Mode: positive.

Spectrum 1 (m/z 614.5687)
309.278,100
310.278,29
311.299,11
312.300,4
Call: Ion C37H76NO5+, likely [M+NH4]+ of C37H72O5; structure open. This scan alone may not settle the call. Elutes at 12.8 min.
Peak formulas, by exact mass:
309.278 C20H37O2+

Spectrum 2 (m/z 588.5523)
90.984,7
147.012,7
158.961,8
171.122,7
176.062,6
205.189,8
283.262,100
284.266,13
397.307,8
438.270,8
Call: Ion C35H74NO5+, likely [M+NH4]+ of C35H70O5; structure open. This scan alone may not settle the call. Elutes at 13.0 min.
Peak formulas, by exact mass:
283.262 C18H35O2+
Structure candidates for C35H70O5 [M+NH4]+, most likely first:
0.42 2-[2-(2-tridecoxyethoxy)ethoxy]ethyl hexadecanoate, CCCCCCCCCCCCCCCC(=O)OCCOCCOCCOCCCCCCCCCCCCC
0.58 something else

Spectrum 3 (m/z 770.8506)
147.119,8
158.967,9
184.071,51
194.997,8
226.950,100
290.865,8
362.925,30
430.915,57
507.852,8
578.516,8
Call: Likely salt cluster ion: C11H7O18F6Na10+. This scan alone may not settle the call. Elutes at 13.3 min.

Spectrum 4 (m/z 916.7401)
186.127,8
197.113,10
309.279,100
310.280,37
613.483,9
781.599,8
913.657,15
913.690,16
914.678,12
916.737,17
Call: Tentative composition C59H98NO6+. Elutes at 12.9 min.
Peak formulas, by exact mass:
186.127 C13H16N+
309.279 C20H37O2+
916.737 C59H98NO6+ (precursor)

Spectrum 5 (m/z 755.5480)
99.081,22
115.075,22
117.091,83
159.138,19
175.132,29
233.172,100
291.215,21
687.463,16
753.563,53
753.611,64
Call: Tentative composition C39H79O13+. Elutes at 13.0 min.

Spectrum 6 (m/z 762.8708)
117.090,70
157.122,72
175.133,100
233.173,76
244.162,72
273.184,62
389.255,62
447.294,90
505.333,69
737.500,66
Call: Low-mass fragments fit 157.122 C9H17O2+. Elutes at 13.2 min.

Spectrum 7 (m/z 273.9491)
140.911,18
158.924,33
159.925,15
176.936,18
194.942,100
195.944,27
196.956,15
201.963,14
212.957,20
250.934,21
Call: Likely inorganic or metal-containing ion. Elutes at 13.4 min.

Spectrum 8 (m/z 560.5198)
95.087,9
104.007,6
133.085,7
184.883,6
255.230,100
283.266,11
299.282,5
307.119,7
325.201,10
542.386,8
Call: Ion C33H70NO5+, likely [M+NH4]+ of C33H66O5; structure open. This scan alone may not settle the call. Elutes at 12.9 min.
Peak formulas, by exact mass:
255.230 C16H31O2+

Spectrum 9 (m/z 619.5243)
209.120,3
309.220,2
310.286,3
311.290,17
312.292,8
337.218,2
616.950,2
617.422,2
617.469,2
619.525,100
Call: Tentative composition C39H71O5+. This scan alone may not settle the call. Elutes at 12.8 min.

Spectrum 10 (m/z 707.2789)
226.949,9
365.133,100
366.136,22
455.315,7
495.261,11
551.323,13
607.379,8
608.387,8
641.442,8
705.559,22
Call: Tentative composition C40H44NaO10+. This scan alone may not settle the call. Elutes at 12.8 min.

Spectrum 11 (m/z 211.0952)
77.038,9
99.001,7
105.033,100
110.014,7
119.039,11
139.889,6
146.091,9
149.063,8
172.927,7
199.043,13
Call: Tentative composition C11H15O4+. This spectrum alone may not be enough to confirm it. Elutes at 13.8 min.
Peak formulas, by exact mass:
77.038 C6H5+
105.033 C7H5O+
Structure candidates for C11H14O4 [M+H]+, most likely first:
0.40 2-(2-Hydroxyethoxy)ethyl benzoate, O=C(OCCOCCO)c1ccccc1
0.60 something else

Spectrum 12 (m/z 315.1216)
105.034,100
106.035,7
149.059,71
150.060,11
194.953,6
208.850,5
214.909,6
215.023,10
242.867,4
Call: Tentatively Diethylene glycol dibenzoate, O=C(OCCOCCOC(=O)c1ccccc1)c1ccccc1 (C18H18O5, [M+H]+). Class: Benzene and substituted derivatives. Elutes at 13.5 min.
Peak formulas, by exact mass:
105.034 C7H5O+
149.059 C9H9O2+
Structure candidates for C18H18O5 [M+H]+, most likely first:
0.52 Diethylene glycol dibenzoate, O=C(OCCOCCOC(=O)c1ccccc1)c1ccccc1
0.08 2-[2-(2-benzoyloxyethoxy)ethyl]benzoic acid, O=C(OCCOCCc1ccccc1C(=O)O)c1ccccc1
0.40 something else

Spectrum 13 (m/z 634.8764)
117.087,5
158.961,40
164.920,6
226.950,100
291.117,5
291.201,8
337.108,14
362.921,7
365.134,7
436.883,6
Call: Likely inorganic or metal-containing ion. This scan alone may not settle the call. Elutes at 13.3 min.

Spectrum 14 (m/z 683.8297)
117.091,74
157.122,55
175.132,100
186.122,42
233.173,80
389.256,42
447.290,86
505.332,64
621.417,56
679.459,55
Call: Low-mass fragments fit 157.122 C9H17O2+. Elutes at 13.0 min.

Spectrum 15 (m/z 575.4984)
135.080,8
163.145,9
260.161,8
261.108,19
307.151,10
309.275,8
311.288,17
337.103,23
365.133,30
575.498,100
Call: Tentative composition C35H68NaO4+. Another ion of the same compound would help confirm this. Elutes at 12.9 min.

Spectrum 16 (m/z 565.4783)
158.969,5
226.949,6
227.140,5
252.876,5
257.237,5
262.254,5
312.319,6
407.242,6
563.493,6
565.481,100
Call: Ion formula C33H66NaO5+; adduct and structure open. Another ion of the same compound would help confirm this. Elutes at 13.0 min.

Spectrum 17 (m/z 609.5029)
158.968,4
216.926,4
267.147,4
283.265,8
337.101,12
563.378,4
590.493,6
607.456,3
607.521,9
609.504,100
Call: No annotation. Elutes at 12.7 min.

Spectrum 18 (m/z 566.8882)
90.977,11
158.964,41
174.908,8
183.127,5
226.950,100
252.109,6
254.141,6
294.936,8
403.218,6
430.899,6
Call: Likely inorganic or metal-containing ion. Elutes at 13.2 min.

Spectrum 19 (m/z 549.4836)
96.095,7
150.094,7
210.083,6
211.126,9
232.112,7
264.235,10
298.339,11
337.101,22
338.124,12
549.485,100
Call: Tentative composition C33H66NaO4+. Another ion of the same compound would help confirm this. Elutes at 13.1 min.

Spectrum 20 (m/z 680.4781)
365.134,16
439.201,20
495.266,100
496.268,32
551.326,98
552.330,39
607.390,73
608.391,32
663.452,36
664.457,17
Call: Likely Tris(2,4-di-tert-butylphenyl)phosphate, CC(C)(C)c1ccc(OP(=O)(Oc2ccc(C(C)(C)C)cc2C(C)(C)C)Oc2ccc(C(C)(C)C)cc2C(C)(C)C)c(C(C)(C)C)c1 (C42H63O4P, [M+NH4]+). Class: Organic phosphoric acids and derivatives. Elutes at 12.7 min.
Peak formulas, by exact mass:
439.201 C26H32O4P+
495.266 C30H40O4P+
551.326 C34H48O4P+
607.390 C38H56O4P+
663.452 C42H64O4P+
Structure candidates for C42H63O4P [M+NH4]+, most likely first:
0.80 Tris(2,4-di-tert-butylphenyl)phosphate, CC(C)(C)c1ccc(OP(=O)(Oc2ccc(C(C)(C)C)cc2C(C)(C)C)Oc2ccc(C(C)(C)C)cc2C(C)(C)C)c(C(C)(C)C)c1
0.20 something else

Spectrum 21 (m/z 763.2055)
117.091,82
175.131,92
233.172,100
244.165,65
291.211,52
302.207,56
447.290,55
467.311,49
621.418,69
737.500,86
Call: Low-mass fragments fit 117.091 C6H13O2+. Elutes at 12.8 min.

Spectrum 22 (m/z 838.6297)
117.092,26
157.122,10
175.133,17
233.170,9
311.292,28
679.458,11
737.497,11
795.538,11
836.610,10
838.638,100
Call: Low-mass fragments fit 157.122 C9H17O2+. Elutes at 12.9 min.

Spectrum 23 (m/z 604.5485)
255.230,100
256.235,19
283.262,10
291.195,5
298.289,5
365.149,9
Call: Ranked ion formulas (unconfirmed): C35H74NO6+, score 0.47. Elutes at 12.9 min.

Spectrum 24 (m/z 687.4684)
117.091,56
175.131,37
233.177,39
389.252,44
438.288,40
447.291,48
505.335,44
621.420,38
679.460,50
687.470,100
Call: Low-mass fragments fit 117.091 C6H13O2+. Elutes at 13.1 min.

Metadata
Species: Homo sapiens
Mass spectrometer: maXis
Study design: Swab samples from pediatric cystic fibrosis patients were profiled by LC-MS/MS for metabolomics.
Clinical group: pediatric cystic fibrosis
Method: maXis LC-MS/MS
Project: Pediatric CF samples
Accession: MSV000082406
